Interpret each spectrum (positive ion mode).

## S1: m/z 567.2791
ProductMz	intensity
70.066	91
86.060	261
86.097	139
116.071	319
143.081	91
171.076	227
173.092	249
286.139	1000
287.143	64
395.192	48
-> By mass alone: 173.092 C7H13N2O3+, 171.076 C7H11N2O3+, 143.081 C6H11N2O2+, 116.071 C5H10NO2+, 86.097 C5H12N+, 86.060 C4H8NO+, 70.066 C4H8N+. No confident formula. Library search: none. It comes off at 320 s.

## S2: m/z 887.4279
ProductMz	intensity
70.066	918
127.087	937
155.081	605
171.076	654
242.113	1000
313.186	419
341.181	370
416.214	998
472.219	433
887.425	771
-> Ion C40H59N10O13+, likely [M+H]+ of C40H58N10O13; structure open. Estimated probability 0.87. It comes off at 320 s.
Peak assignments: 70.066 C4H8N+; 127.087 C6H11N2O+; 155.081 C7H11N2O2+; 171.076 C7H11N2O3+; 242.113 C10H16N3O4+; 887.425 C40H59N10O13+ precursor

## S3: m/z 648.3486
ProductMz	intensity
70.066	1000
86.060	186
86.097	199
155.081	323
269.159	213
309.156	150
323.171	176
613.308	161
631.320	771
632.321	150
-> Mass differences fit NH3 to 631.320. By mass alone: 86.097 C5H12N+, 86.060 C4H8NO+, 70.066 C4H8N+. Often a marker: 86.097 (leucine or isoleucine immonium), 70.066 (proline immonium); isomers are possible. No confident formula. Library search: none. It comes off at 321 s.

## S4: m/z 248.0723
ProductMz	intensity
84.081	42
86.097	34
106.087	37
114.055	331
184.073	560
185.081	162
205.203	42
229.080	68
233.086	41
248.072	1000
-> By mass alone: 86.097 C5H12N+, 84.081 C5H10N+. No confident formula. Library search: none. It comes off at 322 s.

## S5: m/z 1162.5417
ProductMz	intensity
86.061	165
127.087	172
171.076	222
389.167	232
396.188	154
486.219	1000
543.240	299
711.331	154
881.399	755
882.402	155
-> By mass alone: 171.076 C7H11N2O3+, 86.061 C4H8NO+. No confident formula. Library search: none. It comes off at 322 s.

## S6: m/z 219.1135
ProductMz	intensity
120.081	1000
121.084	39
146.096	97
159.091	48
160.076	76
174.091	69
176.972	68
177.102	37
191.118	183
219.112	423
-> Ion C12H15N2O2+, likely [M+H]+ of C12H14N2O2; structure open. Estimated probability 0.88. It comes off at 322 s.
Peak assignments: 120.081 C8H10N+ loss of C4H5NO2; 146.096 C10H12N+ loss of C2H3NO2; 159.091 C10H11N2+ loss of C2H4O2; 160.076 C10H10NO+ loss of C2H5NO; 174.091 C11H12NO+ loss of CH3NO; 191.118 C11H15N2O+ loss of CO; 219.112 C12H15N2O2+ precursor
Structure candidates for C12H14N2O2 [M+H]+, most likely first: Cyclo(L-Phe-Ala), CC1NC(=O)C(Cc2ccccc2)NC1=O: 0.31; something else: 0.69

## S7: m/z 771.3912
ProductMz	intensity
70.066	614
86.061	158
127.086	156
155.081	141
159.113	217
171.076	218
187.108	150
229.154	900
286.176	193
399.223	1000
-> Best ion formula, uncertain: C33H55N8O13+. Estimated probability 0.54. It comes off at 323 s.
Peak assignments: 70.066 C4H8N+; 86.061 C4H8NO+; 127.086 C6H11N2O+; 155.081 C7H11N2O2+; 159.113 C7H15N2O2+; 171.076 C7H11N2O3+; 187.108 C8H15N2O3+; 229.154 C11H21N2O3+

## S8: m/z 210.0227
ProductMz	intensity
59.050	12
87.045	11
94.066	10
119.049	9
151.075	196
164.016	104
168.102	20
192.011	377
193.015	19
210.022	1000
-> Ion C9H8NO3S+, likely [M+H]+ of C9H7NO3S; structure open. Estimated probability 0.70. It comes off at 324 s.
Peak assignments: 164.016 C8H6NOS+ loss of CH2O2; 192.011 C9H6NO2S+ loss of H2O; 210.022 C9H8NO3S+ precursor

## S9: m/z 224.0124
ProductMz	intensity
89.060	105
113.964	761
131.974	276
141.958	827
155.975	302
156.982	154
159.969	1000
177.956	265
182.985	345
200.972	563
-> Likely inorganic or metal-containing ion. Estimated probability 0.80. It comes off at 324 s.

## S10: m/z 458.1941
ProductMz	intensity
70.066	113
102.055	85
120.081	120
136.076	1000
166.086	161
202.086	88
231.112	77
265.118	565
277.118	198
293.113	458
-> [M+H]+ of C23H27N3O7; a weak lead is Tyr-Glu-Phe, NC(Cc1ccc(O)cc1)C(=O)NC(CCC(=O)O)C(=O)NC(Cc1ccccc1)C(=O)O or something close to it. Estimated probability 0.60. It comes off at 324 s.
Peak assignments: 70.066 C4H8N+; 102.055 C4H8NO2+; 120.081 C8H10N+; 136.076 C8H10NO+; 166.086 C9H12NO2+; 202.086 C12H12NO2+; 231.112 C13H15N2O2+; 265.118 C13H17N2O4+; 277.118 C14H17N2O4+; 293.113 C14H17N2O5+
Structure candidates for C23H27N3O7 [M+H]+, most likely first: Tyr-Glu-Phe, NC(Cc1ccc(O)cc1)C(=O)NC(CCC(=O)O)C(=O)NC(Cc1ccccc1)C(=O)O: 0.60; Tyr-Phe-Glu, NC(Cc1ccc(O)cc1)C(=O)NC(Cc1ccccc1)C(=O)NC(CCC(=O)O)C(=O)O: 0.04; something else: 0.36

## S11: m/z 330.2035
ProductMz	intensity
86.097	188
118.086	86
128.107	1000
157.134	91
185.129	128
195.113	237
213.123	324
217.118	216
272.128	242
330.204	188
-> Ion C15H28N3O5+, likely [M+H]+ of C15H27N3O5; structure open. Estimated probability 0.84. It comes off at 324 s.
Peak assignments: 86.097 C5H12N+; 118.086 C5H12NO2+; 128.107 C7H14NO+; 157.134 C8H17N2O+; 185.129 C9H17N2O2+; 195.113 C10H15N2O2+; 213.123 C10H17N2O3+; 217.118 C9H17N2O4+; 330.204 C15H28N3O5+ precursor

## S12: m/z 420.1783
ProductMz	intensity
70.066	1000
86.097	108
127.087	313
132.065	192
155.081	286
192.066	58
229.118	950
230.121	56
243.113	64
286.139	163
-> By mass alone: 132.065 C5H10NO3+, 127.087 C6H11N2O+, 86.097 C5H12N+, 70.066 C4H8N+. Often a marker: 70.066 (proline immonium); isomers are possible. No confident formula. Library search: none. It comes off at 324 s.

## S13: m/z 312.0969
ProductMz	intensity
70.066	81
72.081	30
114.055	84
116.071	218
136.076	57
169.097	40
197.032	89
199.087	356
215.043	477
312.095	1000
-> By mass alone: 116.071 C5H10NO2+, 114.055 C5H8NO2+, 72.081 C4H10N+, 70.066 C4H8N+. Often a marker: 70.066 (proline immonium); isomers are possible. No confident formula. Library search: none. It comes off at 325 s.

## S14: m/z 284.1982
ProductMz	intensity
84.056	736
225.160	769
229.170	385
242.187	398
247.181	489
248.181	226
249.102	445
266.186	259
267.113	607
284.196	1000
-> Mass differences fit C2H2O to 242.187. No confident formula. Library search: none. It comes off at 325 s.

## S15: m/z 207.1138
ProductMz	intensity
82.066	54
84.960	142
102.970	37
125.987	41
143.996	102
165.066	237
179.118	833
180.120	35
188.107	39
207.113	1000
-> Best ion formula, uncertain: C11H15N2O2+. The call may need more than this one scan. Estimated probability 0.71. It comes off at 326 s.
Peak assignments: 82.066 C5H8N+; 165.066 C8H9N2O2+ loss of C3H6; 179.118 C10H15N2O+ loss of CO; 207.113 C11H15N2O2+ precursor

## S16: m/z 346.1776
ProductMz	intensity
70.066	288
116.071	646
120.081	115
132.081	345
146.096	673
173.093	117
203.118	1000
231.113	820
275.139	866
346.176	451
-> Best ion formula, uncertain: C18H24N3O4+. Estimated probability 0.58. It comes off at 326 s.
Peak assignments: 70.066 C4H8N+; 116.071 C5H10NO2+; 120.081 C8H10N+; 132.081 C9H10N+; 146.096 C10H12N+; 173.093 C7H13N2O3+; 203.118 C12H15N2O+; 231.113 C13H15N2O2+; 275.139 C15H19N2O3+ loss of C3H5NO; 346.176 C18H24N3O4+ precursor
Structure candidates for C18H23N3O4 [M+H]+, most likely first: CC=C(NC(=O)C(N)Cc1ccccc1)C(=O)N1CCCC1C(=O)O (in silico): 0.08; CC=C(N)C(=O)NC(Cc1ccccc1)C(=O)N1CCCC1C(=O)O (in silico): 0.05; something else: 0.87

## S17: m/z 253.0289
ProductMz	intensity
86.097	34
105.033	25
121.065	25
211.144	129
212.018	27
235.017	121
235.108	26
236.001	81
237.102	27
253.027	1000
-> By mass alone: 121.065 C8H9O+. No confident formula. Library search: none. It comes off at 326 s.

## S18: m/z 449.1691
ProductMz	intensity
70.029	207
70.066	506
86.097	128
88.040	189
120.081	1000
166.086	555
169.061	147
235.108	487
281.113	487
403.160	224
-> By mass alone: 169.061 C7H9N2O3+, 120.081 C8H10N+, 88.040 C3H6NO2+, 86.097 C5H12N+, 70.066 C4H8N+, 70.029 C3H4NO+. Often a marker: 120.081 (phenylalanine immonium), 70.066 (proline immonium); isomers are possible. Ranked ion formulas (unconfirmed): C20H25N4O8+ 0.13. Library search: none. It comes off at 327 s.

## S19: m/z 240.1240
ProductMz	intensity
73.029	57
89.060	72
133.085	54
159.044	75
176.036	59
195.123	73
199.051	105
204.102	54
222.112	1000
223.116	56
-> Best ion formula, uncertain: C12H18NO4+. This scan alone may not settle the call. Estimated probability 0.71. It comes off at 327 s.
Peak assignments: 73.029 C3H5O2+; 89.060 C4H9O2+; 133.085 C6H13O3+; 159.044 C10H7O2+ loss of C2H11NO2; 204.102 C12H14NO2+ loss of 2 H2O; 222.112 C12H16NO3+ loss of H2O
Structure candidates for C12H17NO4 [M+H]+, most likely first: Methyldopate, CCOC(=O)C(C)(N)Cc1ccc(O)c(O)c1: 0.27; something else: 0.73

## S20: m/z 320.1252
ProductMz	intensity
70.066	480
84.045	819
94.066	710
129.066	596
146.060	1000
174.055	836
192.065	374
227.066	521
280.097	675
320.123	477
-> Ion C15H18N3O5+, likely [M+H]+ of C15H17N3O5; structure open. Estimated probability 0.74. It comes off at 328 s.
Peak assignments: 70.066 C4H8N+; 84.045 C4H6NO+; 94.066 C6H8N+; 129.066 C5H9N2O2+; 146.060 C9H8NO+; 174.055 C10H8NO2+; 192.065 C10H10NO3+; 227.066 C9H11N2O5+ loss of C6H7N; 320.123 C15H18N3O5+ precursor

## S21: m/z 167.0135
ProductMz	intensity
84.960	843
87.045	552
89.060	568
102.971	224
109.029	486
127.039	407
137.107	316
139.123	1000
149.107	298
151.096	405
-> No confident formula. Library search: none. It comes off at 328 s.

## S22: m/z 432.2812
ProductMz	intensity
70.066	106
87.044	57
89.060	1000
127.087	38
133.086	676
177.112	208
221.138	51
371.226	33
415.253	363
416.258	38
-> [M+NH4]+ of C18H38O10, probably Nonaethylene glycol, OCCOCCOCCOCCOCCOCCOCCOCCOCCO. Likely class: Organooxygen compounds. Estimated probability 0.87. It comes off at 329 s.
Peak assignments: 87.044 C4H7O2+; 89.060 C4H9O2+ from *CCOCCO; 133.086 C6H13O3+ from *CCOCCOCCO; 177.112 C8H17O4+ from *CCOCCOCCOCCO; 221.138 C10H21O5+ from *CCOCCOCCOCCOCCO; 415.253 C18H39O10+ loss of NH3
Structure candidates for C18H38O10 [M+NH4]+, most likely first: Nonaethylene glycol, OCCOCCOCCOCCOCCOCCOCCOCCOCCO: 0.87; something else: 0.13

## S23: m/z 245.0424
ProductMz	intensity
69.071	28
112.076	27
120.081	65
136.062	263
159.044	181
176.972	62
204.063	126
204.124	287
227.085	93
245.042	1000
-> By mass alone: 112.076 C6H10NO+. No confident formula. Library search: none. It comes off at 329 s.

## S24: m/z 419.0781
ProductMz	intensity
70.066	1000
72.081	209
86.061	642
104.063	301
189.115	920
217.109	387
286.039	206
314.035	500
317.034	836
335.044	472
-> By mass alone: 86.061 C4H8NO+, 72.081 C4H10N+, 70.066 C4H8N+. Often a marker: 70.066 (proline immonium); isomers are possible. No confident formula. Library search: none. It comes off at 329 s.

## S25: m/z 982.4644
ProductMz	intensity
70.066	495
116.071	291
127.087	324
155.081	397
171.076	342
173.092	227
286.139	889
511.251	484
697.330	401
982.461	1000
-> By mass alone: 173.092 C7H13N2O3+, 171.076 C7H11N2O3+, 127.087 C6H11N2O+, 116.071 C5H10NO2+, 70.066 C4H8N+. Often a marker: 70.066 (proline immonium); isomers are possible. No confident formula. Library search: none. It comes off at 330 s.

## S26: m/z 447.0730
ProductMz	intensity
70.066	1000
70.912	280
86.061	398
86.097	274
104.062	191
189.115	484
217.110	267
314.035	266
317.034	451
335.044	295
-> By mass alone: 86.097 C5H12N+, 86.061 C4H8NO+, 70.066 C4H8N+. Often a marker: 86.097 (leucine or isoleucine immonium), 70.066 (proline immonium); isomers are possible. No confident formula. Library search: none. It comes off at 331 s.

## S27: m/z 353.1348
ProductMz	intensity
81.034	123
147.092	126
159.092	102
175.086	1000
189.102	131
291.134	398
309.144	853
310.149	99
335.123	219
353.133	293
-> [M+H]+ of C16H20N2O7; best candidate, uncertain: Cc1cc2nc(C(=O)O)c(=O)n(CC(O)C(O)C(O)CO)c2cc1C. Estimated probability 0.68. It comes off at 332 s.
Peak assignments: 81.034 C5H5O+; 147.092 C9H11N2+; 159.092 C10H11N2+; 175.086 C10H11N2O+; 189.102 C11H13N2O+; 291.134 C15H19N2O4+ loss of CH2O3; 309.144 C15H21N2O5+ loss of CO2; 335.123 C16H19N2O6+ loss of H2O; 353.133 C16H21N2O7+ precursor
Structure candidates for C16H20N2O7 [M+H]+, most likely first: Cc1cc2nc(C(=O)O)c(=O)n(CC(O)C(O)C(O)CO)c2cc1C: 0.68; something else: 0.32

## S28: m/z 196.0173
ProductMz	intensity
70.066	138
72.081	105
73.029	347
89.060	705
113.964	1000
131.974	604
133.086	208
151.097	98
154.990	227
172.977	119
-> Probably not a sample metabolite as such: iron adduct ion, FeC6H10N3O+. Estimated probability 0.90. It comes off at 332 s.

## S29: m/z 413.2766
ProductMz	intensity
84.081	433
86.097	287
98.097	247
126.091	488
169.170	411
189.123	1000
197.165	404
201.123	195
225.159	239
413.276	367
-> Best ion formula, uncertain: C20H37N4O5+. Estimated probability 0.51. It comes off at 332 s.
Peak assignments: 84.081 C5H10N+; 86.097 C5H12N+; 98.097 C6H12N+; 126.091 C7H12NO+; 169.170 C10H21N2+; 189.123 C8H17N2O3+; 197.165 C11H21N2O+; 201.123 C9H17N2O3+; 225.159 C12H21N2O2+; 413.276 C20H37N4O5+ precursor

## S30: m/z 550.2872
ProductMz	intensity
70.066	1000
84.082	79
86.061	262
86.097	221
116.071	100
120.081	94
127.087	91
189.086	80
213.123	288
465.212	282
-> By mass alone: 127.087 C6H11N2O+, 120.081 C8H10N+, 116.071 C5H10NO2+, 86.097 C5H12N+, 86.061 C4H8NO+, 84.082 C5H10N+, 70.066 C4H8N+. Often a marker: 86.097 (leucine or isoleucine immonium), 70.066 (proline immonium); isomers are possible. No confident formula. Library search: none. It comes off at 332 s.

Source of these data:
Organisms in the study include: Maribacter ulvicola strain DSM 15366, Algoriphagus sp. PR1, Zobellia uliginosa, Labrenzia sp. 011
Medium: marine broth
Extract: SPE with methanol steps (20, 50, 100%)
Dataset: SPE extracts of four marine bacteria cultured in marine broth
